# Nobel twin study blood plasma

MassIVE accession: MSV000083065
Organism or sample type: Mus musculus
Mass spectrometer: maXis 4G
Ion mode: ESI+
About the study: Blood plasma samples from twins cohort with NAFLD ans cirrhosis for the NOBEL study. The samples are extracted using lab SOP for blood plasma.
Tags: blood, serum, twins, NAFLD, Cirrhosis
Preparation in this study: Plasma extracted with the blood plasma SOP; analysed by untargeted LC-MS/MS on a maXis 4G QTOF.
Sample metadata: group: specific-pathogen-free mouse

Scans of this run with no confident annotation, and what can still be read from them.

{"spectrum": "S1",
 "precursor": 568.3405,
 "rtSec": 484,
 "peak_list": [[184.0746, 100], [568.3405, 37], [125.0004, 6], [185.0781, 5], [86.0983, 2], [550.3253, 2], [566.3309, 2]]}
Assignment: Probably LPC 22:6, C30H50NO7P, as [M+H]+.
Annotated peaks: 568.3405 = precursor; 184.0746 = C5H15NO4P+; 125.0004 = C2H6O4P+

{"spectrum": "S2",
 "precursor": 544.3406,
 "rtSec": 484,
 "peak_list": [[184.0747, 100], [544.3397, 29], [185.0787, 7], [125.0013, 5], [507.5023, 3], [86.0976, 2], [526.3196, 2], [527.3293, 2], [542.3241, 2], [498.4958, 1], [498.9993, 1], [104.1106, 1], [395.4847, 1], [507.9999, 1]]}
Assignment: Tentatively the lipid LPC 20:4 (C28H50NO7P, [M+H]+).
Annotated peaks: 544.3397 = precursor; 184.0747 = C5H15NO4P+; 125.0013 = C2H6O4P+

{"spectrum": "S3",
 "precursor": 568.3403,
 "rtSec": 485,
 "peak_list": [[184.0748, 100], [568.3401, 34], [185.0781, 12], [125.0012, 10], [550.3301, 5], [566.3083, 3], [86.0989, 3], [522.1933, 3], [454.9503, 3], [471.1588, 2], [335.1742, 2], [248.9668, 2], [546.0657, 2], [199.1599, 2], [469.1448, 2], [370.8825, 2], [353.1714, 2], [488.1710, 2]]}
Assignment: Probably LPC 22:6, C30H50NO7P, as [M+H]+. A better scan would help confirm this.
Annotated peaks: 568.3401 = precursor; 184.0748 = C5H15NO4P+; 125.0012 = C2H6O4P+

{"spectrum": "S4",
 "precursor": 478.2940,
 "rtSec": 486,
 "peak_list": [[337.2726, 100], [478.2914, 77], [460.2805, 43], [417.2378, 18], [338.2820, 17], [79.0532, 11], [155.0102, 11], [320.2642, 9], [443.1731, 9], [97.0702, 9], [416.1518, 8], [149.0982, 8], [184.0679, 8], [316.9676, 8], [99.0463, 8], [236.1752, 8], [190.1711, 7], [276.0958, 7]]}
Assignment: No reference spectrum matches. No formula scored well.

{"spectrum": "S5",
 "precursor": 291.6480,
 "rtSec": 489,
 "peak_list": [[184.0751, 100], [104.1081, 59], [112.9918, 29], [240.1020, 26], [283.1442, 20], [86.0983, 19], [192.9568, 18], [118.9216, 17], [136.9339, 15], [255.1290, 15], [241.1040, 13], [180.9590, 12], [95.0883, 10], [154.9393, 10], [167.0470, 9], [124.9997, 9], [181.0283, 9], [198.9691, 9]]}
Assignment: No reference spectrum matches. No formula scored well.

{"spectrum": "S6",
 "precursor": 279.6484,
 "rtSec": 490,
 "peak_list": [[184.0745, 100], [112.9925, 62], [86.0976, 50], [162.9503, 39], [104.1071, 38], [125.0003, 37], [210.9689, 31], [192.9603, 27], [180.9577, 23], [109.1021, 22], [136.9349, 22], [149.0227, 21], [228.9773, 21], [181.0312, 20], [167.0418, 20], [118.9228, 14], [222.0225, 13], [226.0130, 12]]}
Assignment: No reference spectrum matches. No formula scored well.

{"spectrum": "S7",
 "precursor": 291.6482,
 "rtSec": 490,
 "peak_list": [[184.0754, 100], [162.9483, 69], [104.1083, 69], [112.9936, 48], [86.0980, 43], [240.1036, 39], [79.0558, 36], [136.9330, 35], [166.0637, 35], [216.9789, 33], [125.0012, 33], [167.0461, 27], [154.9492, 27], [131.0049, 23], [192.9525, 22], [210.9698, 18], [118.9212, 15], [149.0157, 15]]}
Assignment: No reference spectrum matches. No formula scored well.

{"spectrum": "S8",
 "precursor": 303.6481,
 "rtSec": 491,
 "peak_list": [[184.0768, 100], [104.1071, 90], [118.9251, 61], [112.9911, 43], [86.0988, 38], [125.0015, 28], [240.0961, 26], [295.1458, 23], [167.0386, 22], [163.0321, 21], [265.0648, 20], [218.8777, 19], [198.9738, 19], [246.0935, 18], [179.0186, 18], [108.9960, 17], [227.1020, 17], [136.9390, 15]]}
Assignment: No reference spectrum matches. No formula scored well.

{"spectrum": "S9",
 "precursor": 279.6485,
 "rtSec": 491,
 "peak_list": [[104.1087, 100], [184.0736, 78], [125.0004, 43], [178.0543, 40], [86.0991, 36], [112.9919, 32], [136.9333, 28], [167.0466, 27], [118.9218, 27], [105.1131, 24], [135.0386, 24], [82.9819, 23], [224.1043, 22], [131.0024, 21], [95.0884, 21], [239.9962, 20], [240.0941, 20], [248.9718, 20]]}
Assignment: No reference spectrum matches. No formula scored well.

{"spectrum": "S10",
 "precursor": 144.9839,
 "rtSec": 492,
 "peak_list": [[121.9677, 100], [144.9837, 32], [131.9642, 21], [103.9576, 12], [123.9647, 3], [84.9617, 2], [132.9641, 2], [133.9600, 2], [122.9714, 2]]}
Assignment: Tentative composition C5H2N2NaS+. This spectrum alone may not be enough to confirm it. Some main peaks are unassigned, so the spectrum may be mixed.

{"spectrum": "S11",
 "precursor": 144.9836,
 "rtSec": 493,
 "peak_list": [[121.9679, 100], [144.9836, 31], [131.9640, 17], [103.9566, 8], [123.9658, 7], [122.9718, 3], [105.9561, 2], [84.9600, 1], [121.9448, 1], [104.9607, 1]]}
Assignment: Tentative composition C5H2N2NaS+. This spectrum alone may not be enough to confirm it. Some main peaks are unassigned, so the spectrum may be mixed.

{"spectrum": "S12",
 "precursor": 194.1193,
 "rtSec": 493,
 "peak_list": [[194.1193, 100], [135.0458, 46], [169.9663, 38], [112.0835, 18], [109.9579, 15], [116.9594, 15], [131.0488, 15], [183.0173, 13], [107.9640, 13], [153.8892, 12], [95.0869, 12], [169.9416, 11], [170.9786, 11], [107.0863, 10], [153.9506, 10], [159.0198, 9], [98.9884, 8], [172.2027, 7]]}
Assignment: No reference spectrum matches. No formula scored well. Precursor loses C3H9N to 135.0458.

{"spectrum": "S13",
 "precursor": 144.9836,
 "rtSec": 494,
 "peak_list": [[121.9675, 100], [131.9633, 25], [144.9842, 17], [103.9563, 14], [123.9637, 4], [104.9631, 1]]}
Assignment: Tentative composition C5H2N2NaS+. This spectrum alone may not be enough to confirm it. Some main peaks are unassigned, so the spectrum may be mixed.

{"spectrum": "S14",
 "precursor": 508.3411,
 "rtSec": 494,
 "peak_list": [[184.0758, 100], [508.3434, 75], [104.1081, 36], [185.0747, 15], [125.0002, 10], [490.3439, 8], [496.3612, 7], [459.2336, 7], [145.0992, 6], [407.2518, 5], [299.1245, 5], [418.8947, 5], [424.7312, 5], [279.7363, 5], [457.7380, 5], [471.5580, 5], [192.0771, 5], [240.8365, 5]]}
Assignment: Tentatively the lipid LPC 17:1 (C25H50NO7P, [M+H]+).
Annotated peaks: 508.3434 = precursor; 184.0758 = C5H15NO4P+; 125.0002 = C2H6O4P+; 104.1081 = C5H14NO+

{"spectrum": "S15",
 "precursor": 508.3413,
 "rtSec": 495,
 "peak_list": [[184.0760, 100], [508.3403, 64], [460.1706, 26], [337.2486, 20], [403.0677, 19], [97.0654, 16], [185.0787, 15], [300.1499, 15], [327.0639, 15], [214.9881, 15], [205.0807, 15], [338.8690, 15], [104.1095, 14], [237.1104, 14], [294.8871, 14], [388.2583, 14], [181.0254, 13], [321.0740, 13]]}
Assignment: The ion is C25H51NO7P+. A better scan would help confirm this.

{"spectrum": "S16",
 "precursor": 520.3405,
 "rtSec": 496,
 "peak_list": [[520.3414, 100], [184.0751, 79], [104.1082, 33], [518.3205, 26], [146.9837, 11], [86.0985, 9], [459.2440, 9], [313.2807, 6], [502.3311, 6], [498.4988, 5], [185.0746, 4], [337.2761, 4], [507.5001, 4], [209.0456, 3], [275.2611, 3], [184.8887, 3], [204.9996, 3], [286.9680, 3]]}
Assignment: Tentatively the lipid LPC 18:2 (C26H50NO7P, [M+H]+).
Annotated peaks: 520.3414 = precursor; 502.3311 = C26H49NO6P+; 337.2761 = C21H37O3+; 275.2611 = C16H35O3+; 184.0751 = C5H15NO4P+; 104.1082 = C5H14NO+

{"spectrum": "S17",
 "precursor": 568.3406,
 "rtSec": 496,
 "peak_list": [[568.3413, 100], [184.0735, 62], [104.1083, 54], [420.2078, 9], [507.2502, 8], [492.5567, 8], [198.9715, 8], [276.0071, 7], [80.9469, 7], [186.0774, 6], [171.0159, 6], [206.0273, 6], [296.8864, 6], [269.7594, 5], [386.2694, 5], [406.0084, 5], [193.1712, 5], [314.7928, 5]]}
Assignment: The ion is C28H52NNaO7P+. Another ion of the same compound would help confirm this.
Annotated peaks: 568.3413 = precursor; 184.0735 = C9H12O4+•; 104.1083 = C5H14NO+

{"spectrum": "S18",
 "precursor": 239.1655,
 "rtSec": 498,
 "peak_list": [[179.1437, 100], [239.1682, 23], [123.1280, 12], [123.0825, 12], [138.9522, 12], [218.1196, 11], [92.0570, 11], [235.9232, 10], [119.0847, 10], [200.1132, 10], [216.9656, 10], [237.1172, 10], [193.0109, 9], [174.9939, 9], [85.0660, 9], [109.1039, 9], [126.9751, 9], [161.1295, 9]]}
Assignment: Tentative composition C14H23O3+.
Annotated peaks: 239.1682 = precursor; 179.1437 = C12H19O+; 85.0660 = C5H9O+

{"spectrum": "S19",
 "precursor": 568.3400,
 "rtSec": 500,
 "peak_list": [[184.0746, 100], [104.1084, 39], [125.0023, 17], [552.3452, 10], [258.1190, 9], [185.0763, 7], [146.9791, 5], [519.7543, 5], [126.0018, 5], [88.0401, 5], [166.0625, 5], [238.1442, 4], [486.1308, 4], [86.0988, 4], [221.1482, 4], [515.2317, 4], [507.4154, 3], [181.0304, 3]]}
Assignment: Tentatively the lipid LPC 22:6 (C30H50NO7P, [M+H]+).
Annotated peaks: 238.1442 = C13H20NO3+; 184.0746 = C5H15NO4P+; 104.1084 = C5H14NO+; 88.0401 = C3H6NO2+

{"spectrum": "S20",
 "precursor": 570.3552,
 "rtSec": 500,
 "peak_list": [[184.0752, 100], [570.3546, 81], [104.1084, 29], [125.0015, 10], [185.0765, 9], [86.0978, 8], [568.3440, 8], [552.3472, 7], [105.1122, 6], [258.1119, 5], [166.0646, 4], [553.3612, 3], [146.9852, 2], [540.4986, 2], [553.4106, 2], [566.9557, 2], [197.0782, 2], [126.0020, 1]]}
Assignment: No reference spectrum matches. No formula scored well.

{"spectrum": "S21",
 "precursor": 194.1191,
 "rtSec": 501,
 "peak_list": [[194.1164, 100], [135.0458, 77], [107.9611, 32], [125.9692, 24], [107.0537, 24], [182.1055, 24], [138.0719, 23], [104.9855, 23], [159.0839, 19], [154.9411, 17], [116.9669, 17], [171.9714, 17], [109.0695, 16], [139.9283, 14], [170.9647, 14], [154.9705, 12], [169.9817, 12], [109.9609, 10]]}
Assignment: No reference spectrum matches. No formula scored well. Precursor loses H2O + NH3 to 159.0839, C3H9N to 135.0458.

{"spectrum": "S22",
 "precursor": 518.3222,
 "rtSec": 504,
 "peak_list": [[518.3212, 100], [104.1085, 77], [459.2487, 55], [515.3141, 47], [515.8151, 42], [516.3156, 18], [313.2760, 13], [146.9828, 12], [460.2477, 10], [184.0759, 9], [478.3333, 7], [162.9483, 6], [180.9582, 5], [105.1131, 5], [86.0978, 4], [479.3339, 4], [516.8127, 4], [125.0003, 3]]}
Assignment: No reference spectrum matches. No formula scored well.

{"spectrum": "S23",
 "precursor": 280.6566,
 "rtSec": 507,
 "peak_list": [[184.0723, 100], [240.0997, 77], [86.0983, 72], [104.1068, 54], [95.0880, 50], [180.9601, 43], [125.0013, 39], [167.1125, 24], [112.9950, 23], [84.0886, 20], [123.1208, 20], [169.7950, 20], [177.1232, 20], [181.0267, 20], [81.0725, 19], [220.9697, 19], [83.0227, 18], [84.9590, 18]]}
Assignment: Likely inorganic or metal-containing ion. A better scan would help confirm this.

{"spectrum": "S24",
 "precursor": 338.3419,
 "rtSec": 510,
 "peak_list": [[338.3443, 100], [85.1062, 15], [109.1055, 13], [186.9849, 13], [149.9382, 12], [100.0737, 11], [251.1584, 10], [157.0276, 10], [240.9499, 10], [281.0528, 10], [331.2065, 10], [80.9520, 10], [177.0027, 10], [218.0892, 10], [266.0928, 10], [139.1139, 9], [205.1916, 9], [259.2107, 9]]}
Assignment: Tentative composition C22H44NO+. A better scan would help confirm this.

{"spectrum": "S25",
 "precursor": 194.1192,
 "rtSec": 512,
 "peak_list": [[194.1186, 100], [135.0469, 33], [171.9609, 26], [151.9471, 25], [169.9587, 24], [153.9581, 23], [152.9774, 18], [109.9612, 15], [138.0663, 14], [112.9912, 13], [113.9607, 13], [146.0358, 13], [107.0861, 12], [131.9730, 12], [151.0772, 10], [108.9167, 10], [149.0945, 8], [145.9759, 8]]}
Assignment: Tentative composition C11H16NO2+. A better scan would help confirm this. Some main peaks are unassigned, so the spectrum may be mixed.
